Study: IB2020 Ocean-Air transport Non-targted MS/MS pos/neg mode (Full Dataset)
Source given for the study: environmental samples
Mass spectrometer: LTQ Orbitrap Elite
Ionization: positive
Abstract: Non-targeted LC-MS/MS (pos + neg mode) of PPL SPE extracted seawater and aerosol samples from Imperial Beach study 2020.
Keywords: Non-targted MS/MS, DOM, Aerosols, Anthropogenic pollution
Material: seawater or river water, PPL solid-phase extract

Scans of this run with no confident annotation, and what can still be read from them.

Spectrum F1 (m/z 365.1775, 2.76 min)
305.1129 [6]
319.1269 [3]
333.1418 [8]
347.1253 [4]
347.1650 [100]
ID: Precursor loses H2O to 347.1650. Ranked ion formulas (unconfirmed): C20H29O4S+ (score 0.26, explains 46%). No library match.

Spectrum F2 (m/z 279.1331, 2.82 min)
124.0752 [1] <C7H10NO+>
147.0910 [15] <C9H11N2+>
152.0697 [1] <C8H10NO2+>
173.0954 [1] <C12H13O+>
188.1057 [1] <C12H14NO+ (C2H5NO3 lost)>
190.1217 [1] <C12H16NO+ (C2H3NO3 lost)>
197.0914 [2] <C9H13N2O3+ (C5H6O lost)>
203.1165 [1] <C12H15N2O+ (C2H4O3 lost)>
207.1134 [1]
216.1012 [2] <C13H14NO2+ (CH5NO2 lost)>
218.1169 [1] <C13H16NO2+ (CH3NO2 lost)>
219.0787 [1]
219.1135 [2]
229.0963 [2] <C13H13N2O2+ (CH6O2 lost)>
229.1336 [1]
233.0932 [1]
233.1299 [3]
234.1109 [3] <C13H16NO3+ (CH3NO lost)>
235.1081 [1]
235.1431 [4] <C13H19N2O2+ (CO2 lost)>
237.0874 [1]
237.1241 [1]
244.0973 [1]
247.0737 [1]
247.1065 [8] <C13H15N2O3+ (CH4O lost)>
247.1421 [2]
251.1048 [2]
251.1389 [2]
261.0492 [1]
261.0908 [2]
261.1229 [12]
261.1586 [3]
262.0690 [1]
262.1056 [3] <C14H16NO4+ (NH3 lost)>
262.1431 [1]
279.1334 [100] <C14H19N2O4+ (precursor)>
ID: C14H19N2O4+; most likely C14H18N2O4 as [M+H]+. No structure assigned. Confidence 0.77.

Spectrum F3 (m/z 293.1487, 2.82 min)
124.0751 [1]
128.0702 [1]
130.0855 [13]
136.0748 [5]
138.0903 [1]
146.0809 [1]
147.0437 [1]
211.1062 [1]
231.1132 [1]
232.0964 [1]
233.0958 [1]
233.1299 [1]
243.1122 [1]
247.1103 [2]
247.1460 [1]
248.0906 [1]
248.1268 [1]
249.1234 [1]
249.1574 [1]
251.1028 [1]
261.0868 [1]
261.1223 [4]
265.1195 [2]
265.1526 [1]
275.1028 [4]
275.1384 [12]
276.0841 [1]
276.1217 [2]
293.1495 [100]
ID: Precursor loses NH3 to 276.1217, H2O to 275.1384, CH4O to 261.1223. Small ions: 138.0903 C8H12NO+, 136.0748 C8H10NO+, 130.0855 C6H12NO2+, 128.0702 C6H10NO2+, 124.0751 C7H10NO+. No confident formula. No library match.

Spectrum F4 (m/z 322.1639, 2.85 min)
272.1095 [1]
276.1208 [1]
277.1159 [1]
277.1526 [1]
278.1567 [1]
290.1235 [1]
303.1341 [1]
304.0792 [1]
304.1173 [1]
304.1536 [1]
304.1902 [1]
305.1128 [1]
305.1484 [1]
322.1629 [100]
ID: Ion formula probably C17H24NO5+. Another ion of the same compound would help confirm this.

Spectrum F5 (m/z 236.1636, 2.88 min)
91.0534 [14] <C7H7+>
101.0588 [21] <C5H9O2+>
105.0324 [1]
136.1109 [1]
144.1009 [13] <C7H14NO2+ (C7H8 lost)>
176.0686 [1]
190.0840 [1]
190.1202 [1]
204.0638 [1]
204.1000 [1]
204.1377 [1]
208.0956 [1]
218.0791 [2]
218.1157 [2]
236.1627 [100] <C14H22NO2+ (precursor)>
ID: Composition C14H22NO2+; not identified further. Confidence 0.99.
Candidates, with the chance of each: benzyl-(4-methoxy-4-oxobutyl)-dimethylazanium, COC(=O)CCC[N+](C)(C)Cc1ccccc1 as [M]+ (24%); 5-(1-phenylpropan-2-ylamino)pentanoic acid, CC(Cc1ccccc1)NCCCCC(=O)O as [M+H]+ (5%); not listed (71%)

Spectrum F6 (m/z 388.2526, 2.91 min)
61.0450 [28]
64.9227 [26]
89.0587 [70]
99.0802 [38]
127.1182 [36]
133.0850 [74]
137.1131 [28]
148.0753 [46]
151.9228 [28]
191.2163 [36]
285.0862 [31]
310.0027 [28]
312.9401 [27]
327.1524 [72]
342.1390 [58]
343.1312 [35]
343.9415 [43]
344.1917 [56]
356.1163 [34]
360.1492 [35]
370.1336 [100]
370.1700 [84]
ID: Ion formula probably C16H38NO9+.

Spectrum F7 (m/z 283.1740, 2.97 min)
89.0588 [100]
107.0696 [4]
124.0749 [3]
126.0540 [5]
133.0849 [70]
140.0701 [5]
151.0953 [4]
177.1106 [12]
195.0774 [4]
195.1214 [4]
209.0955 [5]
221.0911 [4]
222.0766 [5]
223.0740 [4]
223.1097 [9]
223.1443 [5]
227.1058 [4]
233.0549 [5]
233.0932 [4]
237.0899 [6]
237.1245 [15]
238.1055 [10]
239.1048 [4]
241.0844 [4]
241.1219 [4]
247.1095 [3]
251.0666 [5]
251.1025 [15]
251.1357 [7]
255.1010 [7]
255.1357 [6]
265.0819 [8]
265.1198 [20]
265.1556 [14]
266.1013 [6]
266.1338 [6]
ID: Small ions: 140.0701 C7H10NO2+, 133.0849 C6H13O3+, 89.0588 C4H9O2+. Ranked ion formulas (unconfirmed): C12H27O7+ (score 0.31, explains 34%). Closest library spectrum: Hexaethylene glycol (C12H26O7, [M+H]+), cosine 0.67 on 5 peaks; too weak to name it.

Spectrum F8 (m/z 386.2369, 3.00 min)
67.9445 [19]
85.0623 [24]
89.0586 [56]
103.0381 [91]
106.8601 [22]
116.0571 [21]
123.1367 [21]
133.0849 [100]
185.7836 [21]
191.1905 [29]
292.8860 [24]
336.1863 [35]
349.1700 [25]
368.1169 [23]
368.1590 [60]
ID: Composition C16H36NO9+; not identified further. A better scan would help confirm this.

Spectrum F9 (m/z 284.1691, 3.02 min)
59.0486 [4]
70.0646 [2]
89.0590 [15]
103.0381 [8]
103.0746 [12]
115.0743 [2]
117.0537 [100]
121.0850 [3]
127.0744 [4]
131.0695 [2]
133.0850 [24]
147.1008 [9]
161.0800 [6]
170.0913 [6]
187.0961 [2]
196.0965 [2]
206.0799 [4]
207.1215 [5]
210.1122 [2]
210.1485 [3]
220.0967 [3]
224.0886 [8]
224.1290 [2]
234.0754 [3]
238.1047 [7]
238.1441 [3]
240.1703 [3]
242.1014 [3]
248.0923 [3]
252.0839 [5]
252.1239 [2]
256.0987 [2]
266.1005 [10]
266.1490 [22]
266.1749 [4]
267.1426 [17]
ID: Precursor loses NH3 to 267.1426. Ranked ion formulas (unconfirmed): C11H26NO7+ (score 0.80, explains 60%). The first would be C11H22O7 as [M+NH4]+. If C11H26NO7+: assigned ions: 267.1426 C11H23O7+, 207.1215 C9H19O5+, 147.1008 C7H15O3+, 133.0850 C6H13O3+, 117.0537 C5H9O3+, 103.0746 C5H11O2+, 103.0381 C4H7O3+, 89.0590 C4H9O2+, 59.0486 C3H7O+. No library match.

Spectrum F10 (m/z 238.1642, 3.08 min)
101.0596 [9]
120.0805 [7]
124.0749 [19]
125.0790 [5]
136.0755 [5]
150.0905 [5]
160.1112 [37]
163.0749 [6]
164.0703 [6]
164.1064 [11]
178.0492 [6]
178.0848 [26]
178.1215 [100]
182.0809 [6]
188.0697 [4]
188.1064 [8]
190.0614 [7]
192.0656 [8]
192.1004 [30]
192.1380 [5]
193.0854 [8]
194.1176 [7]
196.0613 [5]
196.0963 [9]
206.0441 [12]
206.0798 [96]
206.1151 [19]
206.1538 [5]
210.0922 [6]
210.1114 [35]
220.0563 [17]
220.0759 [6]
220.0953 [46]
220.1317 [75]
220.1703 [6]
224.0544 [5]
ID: No confident formula. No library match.

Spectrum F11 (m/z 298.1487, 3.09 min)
59.0492 [2]
103.0382 [15] <C4H7O3+>
103.0745 [17] <C5H11O2+>
117.0538 [100] <C5H9O3+>
147.0645 [3]
161.0799 [8] <C7H13O4+>
221.1008 [3]
223.1164 [6] <C9H19O6+ (C2H5NO2 lost)>
234.1112 [2]
235.1159 [5] <C10H19O6+ (CH5NO2 lost)>
238.1074 [2]
248.0902 [6]
252.1225 [2]
262.1053 [2]
266.0639 [3]
266.0987 [2]
280.0816 [2]
280.1175 [10]
280.1554 [3]
280.1901 [6]
ID: [M+NH4]+ of C11H20O8; best candidate, uncertain: COC(=O)COCCOCCOCCOCC(=O)O. Confidence 0.56.
Candidates for C11H20O8 [M+NH4]+, with the chance of each: COC(=O)COCCOCCOCCOCC(=O)O (56%); not listed (44%)

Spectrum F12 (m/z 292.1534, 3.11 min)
214.0849 [1] <C13H12NO2+ (C3H10O2 lost)>
218.1165 [1] <C13H16NO2+ (C3H6O2 lost)>
227.1629 [1]
232.0949 [1] <C13H14NO3+ (C3H8O lost)>
246.1103 [1] <C14H16NO3+ (C2H6O lost)>
248.1264 [1] <C14H18NO3+ (C2H4O lost)>
250.1050 [1] <C13H16NO4+ (C3H6 lost)>
260.0874 [1]
260.1261 [1] <C15H18NO3+ (CH4O lost)>
264.1209 [1] <C14H18NO4+ (C2H4 lost)>
274.1041 [2]
274.1435 [2]
274.1769 [1]
292.1527 [100] <C16H22NO4+ (precursor)>
ID: Ion formula probably C16H22NO4+. This spectrum alone may not be enough to confirm it. Confidence 0.78.

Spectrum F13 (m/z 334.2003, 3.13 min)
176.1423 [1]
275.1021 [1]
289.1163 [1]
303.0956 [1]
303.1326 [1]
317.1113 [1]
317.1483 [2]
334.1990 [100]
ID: Composition C19H28NO4+; not identified further. A better scan would help confirm this.

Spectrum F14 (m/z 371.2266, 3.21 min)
87.0435 [3]
89.0590 [100] <C4H9O2+>
90.0622 [4]
107.0696 [3]
133.0852 [79] <C6H13O3+>
134.0885 [5]
177.1113 [13] <C8H17O4+>
ID: [M+H]+ of C16H34O9; best candidate, uncertain: Octaethylene glycol, OCCOCCOCCOCCOCCOCCOCCOCCO. Confidence 0.57.
Candidates for C16H34O9 [M+H]+, with the chance of each: Octaethylene glycol, OCCOCCOCCOCCOCCOCCOCCOCCO (57%); not listed (43%)

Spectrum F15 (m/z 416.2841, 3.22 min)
61.9200 [3]
89.0589 [81] <C4H9O2+>
90.0623 [23]
99.9192 [4]
100.8696 [4]
133.0849 [100] <C6H13O3+>
134.0884 [51]
177.1113 [24] <C8H17O4+>
178.1147 [15]
194.0903 [5]
198.9464 [5]
201.2537 [4]
264.0996 [5]
265.0232 [5]
288.2185 [5]
328.2048 [8]
332.8719 [4]
371.1625 [5]
372.2296 [30]
373.1345 [8]
390.1214 [5]
399.1155 [14]
399.1551 [10]
ID: C18H42NO9+; most likely C18H38O9 as [M+NH4]+. No structure assigned. Confidence 0.77.
Candidates for C18H38O9 [M+NH4]+, with the chance of each: 3,6,9,12,15,18,21,24-octaoxahexacosan-1-ol, CCOCCOCCOCCOCCOCCOCCOCCOCCO (48%); OCCOCCOCCOCCCCOCCOCCOCCOCCO (6%); not listed (46%)

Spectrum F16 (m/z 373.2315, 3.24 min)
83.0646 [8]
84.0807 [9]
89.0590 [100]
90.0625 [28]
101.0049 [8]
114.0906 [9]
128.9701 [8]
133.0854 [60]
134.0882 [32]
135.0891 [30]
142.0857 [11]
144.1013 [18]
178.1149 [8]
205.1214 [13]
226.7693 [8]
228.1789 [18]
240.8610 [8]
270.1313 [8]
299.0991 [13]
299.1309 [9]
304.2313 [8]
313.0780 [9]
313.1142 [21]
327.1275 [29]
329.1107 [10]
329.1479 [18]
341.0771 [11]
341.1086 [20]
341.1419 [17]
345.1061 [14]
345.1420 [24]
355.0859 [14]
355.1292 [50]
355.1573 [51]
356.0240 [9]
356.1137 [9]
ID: Ion formula probably C18H33N2O6+. A better scan would help confirm this.
